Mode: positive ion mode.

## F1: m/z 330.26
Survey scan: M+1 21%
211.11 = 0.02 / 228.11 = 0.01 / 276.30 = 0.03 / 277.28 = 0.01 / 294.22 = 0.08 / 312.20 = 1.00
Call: Ion formula probably C18H36NO4+. A better scan would help confirm this. Eluted at 33.8 min. Energy setting: 35.

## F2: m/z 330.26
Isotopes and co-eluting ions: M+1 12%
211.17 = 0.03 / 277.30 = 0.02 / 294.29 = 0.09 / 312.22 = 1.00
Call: Ion formula probably C18H36NO4+. A better scan would help confirm this. Eluted at 33.8 min. Energy setting: 35.

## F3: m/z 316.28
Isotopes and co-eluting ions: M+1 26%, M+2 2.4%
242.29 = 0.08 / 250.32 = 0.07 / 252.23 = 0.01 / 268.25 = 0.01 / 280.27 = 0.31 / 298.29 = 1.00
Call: Ion formula probably C18H38NO3+. A better scan would help confirm this. Eluted at 33.8 min. Energy setting: 35.

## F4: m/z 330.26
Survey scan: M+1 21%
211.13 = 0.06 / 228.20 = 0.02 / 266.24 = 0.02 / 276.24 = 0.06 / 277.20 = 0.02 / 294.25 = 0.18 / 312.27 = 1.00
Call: Ion formula probably C18H36NO4+. A better scan would help confirm this. Eluted at 34.0 min. Energy setting: 35.

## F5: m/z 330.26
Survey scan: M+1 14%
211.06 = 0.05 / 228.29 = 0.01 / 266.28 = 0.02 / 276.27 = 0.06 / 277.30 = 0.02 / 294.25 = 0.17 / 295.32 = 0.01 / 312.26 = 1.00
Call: Ion formula probably C18H36NO4+. A better scan would help confirm this. Eluted at 33.9 min. Energy setting: 35.

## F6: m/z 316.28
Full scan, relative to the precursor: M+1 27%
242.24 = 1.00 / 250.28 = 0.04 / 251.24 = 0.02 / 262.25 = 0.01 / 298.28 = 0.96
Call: The ion is C18H38NO3+. A better scan would help confirm this. Eluted at 33.9 min. Energy setting: 35.

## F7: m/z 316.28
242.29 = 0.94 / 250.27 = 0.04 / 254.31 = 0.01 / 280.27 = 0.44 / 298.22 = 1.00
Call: The ion is C18H38NO3+. A better scan would help confirm this. The spectrum may be mixed. Eluted at 33.9 min. Energy setting: 35.

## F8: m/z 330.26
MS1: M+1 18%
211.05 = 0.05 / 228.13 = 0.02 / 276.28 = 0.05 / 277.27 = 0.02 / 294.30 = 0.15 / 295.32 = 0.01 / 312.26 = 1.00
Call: Ion formula probably C18H36NO4+. A better scan would help confirm this. Eluted at 33.9 min. Energy setting: 35.

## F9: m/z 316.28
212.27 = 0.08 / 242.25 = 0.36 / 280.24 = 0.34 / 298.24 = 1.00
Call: Ion formula probably C18H38NO3+. A better scan would help confirm this. The spectrum may be mixed. Eluted at 33.9 min. Energy setting: 35.

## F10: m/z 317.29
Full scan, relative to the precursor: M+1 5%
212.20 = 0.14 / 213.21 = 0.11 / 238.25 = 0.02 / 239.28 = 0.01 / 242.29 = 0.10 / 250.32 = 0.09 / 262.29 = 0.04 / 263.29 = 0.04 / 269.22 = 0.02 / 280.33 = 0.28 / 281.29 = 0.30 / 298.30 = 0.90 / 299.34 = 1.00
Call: Ion formula probably C18H38NO3+. The selected precursor is its M+1 isotope peak. Eluted at 33.8 min. Energy setting: 35.

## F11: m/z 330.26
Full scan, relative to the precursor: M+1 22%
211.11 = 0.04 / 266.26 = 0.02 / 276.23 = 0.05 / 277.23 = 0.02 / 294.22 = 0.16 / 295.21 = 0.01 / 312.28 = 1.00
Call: Ion formula probably C18H36NO4+. A better scan would help confirm this. Eluted at 33.9 min. Energy setting: 35.

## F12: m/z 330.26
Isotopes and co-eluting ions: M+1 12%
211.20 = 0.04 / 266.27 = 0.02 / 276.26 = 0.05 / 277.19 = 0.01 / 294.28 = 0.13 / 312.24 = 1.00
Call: Ion formula probably C18H36NO4+. A better scan would help confirm this. Eluted at 33.8 min. Energy setting: 35.

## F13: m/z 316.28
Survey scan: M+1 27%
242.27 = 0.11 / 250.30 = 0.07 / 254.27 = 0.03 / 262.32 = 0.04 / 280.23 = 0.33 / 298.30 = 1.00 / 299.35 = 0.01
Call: Ion formula probably C18H38NO3+. A better scan would help confirm this. Eluted at 33.8 min. Energy setting: 35.

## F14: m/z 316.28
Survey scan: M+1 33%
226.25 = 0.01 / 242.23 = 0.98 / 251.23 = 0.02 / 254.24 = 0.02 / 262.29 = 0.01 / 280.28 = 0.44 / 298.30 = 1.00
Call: The ion is C18H38NO3+. A better scan would help confirm this. Eluted at 33.9 min. Energy setting: 35.

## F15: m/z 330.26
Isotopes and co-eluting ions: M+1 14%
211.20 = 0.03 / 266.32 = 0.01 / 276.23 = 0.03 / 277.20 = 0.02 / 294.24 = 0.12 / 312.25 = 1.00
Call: Ion formula probably C18H36NO4+. A better scan would help confirm this. Eluted at 33.8 min. Energy setting: 35.

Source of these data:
Listed for the study as a whole: Allium tuberosum, Allium fistulosum x Allium tuberosum, Allium fistulosum, blank sample
MS platform: LTQ-FT (Thermo Fisher Scientific)
Sample: organism: Allium fistulosum x Allium tuberosum; tissue: leaf; cultivar: Nakamidori
Study: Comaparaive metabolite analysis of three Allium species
